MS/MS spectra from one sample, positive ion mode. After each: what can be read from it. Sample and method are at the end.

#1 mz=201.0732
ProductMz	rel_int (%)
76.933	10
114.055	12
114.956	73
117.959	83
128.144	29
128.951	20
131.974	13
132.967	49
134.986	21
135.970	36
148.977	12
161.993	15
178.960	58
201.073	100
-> Reads as inorganic or metal-containing ion. This scan alone may not settle the call. Retention 174 s.

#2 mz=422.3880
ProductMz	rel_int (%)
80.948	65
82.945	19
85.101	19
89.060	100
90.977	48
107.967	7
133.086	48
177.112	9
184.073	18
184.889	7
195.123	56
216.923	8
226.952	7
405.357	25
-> Fragments with one fitting formula: 89.060 C4H9O2+, 85.101 C6H13+. Often a marker: 89.060 (polyethylene glycol unit); isomers are possible. No formula scored well. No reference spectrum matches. Retention 174 s.

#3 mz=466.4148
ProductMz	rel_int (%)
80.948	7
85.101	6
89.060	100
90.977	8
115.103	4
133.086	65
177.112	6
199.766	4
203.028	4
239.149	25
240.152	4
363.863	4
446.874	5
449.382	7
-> Fragments with one fitting formula: 89.060 C4H9O2+, 85.101 C6H13+. Often a marker: 89.060 (polyethylene glycol unit); isomers are possible. No formula scored well. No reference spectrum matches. Retention 173 s.

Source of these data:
MS platform: Q Exactive
Study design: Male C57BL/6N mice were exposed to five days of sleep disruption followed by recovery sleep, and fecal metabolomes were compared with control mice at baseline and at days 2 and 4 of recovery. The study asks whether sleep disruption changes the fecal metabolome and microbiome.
Run type: blank
Method: C18 UHPLC, Q Exactive, positive mode
Study: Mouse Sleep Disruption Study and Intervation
